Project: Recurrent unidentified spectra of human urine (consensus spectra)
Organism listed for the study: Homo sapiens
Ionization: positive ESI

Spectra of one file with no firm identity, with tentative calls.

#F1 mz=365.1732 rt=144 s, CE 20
{"peak_list": [[60.0810,2,"C3H10N+"],[74.0601,1],[83.0494,1],[85.0286,6,"C4H5O2+"],[104.9924,1],[114.0664,1],[116.9924,1],[130.0864,1,"C6H12NO2+"],[144.1021,4,"C7H14NO2+"],[159.0030,1],[173.1286,1],[174.9914,1],[185.0811,26,"C9H13O4+ (C6H16N2O2S lost)"],[189.0137,3,"C5H5N2O6+ (C10H24S lost)"],[189.0758,1],[199.0390,1],[201.1238,1],[217.0521,1],[219.1342,14,"C9H19N2O4+ (C6H10O2S lost)"],[221.0034,6],[243.1343,2,"C11H19N2O4+ (C4H10O2S lost)"],[248.9877,1],[259.2423,1],[261.1451,2,"C11H21N2O5+ (C4H8OS lost)"],[262.0654,1],[266.9981,1],[278.1425,1,"C12H24NO4S+ (C3H5NO2 lost)"],[287.0184,1],[304.1575,1],[305.0295,1],[311.1601,1],[320.0684,2],[321.1391,1],[323.0651,1],[337.0037,4],[365.1748,100,"precursor"]]}
-> Best ion formula, uncertain: C15H29N2O6S+. A better scan would help confirm this. Confidence 0.59.

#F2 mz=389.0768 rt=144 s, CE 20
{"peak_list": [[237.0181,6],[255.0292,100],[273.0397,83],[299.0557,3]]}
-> Formula candidates: C13H17N4O8S+ (score 0.53, explains 93%); C17H19NaO7P+ (score 0.26, explains 89%); C21H13N2O6+ (score 0.15, explains 93%). If right, neutral C13H16N4O8S, [M+H]+. Under C13H17N4O8S+: main product ions: 273.0397 C6H13N2O8S+, 255.0292 C6H11N2O7S+, 237.0181 C6H9N2O6S+. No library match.

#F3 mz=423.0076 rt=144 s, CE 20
{"peak_list": [[92.0143,3],[113.9143,2],[190.9955,3],[218.9799,23,"C11H8Br+"],[218.9912,4],[236.9903,10],[237.0022,3],[247.0212,4],[256.9951,5],[260.1966,3],[260.9903,20],[272.9901,10],[275.0058,3],[279.0131,3],[288.9848,5],[291.0014,5,"C14H12BrO2+ (C4H4O5 lost)"],[296.9907,63,"C16H10BrO+ (C2H6O6 lost)"],[306.0756,5],[321.0102,3],[335.0076,6],[338.2079,7],[340.9808,12,"C17H10BrO3+ (CH6O4 lost)"],[341.0564,3],[358.9908,10],[363.0029,4],[365.0424,3],[368.2177,3],[376.0685,3],[377.0016,100,"C17H14BrO5+ (CH2O2 lost)"],[378.0009,3],[386.2276,5],[395.0125,3],[399.7742,3],[404.2399,4],[404.9795,4],[423.0034,2,"precursor"]]}
-> Best ion formula, uncertain: C18H16BrO7+. Confidence 0.54.
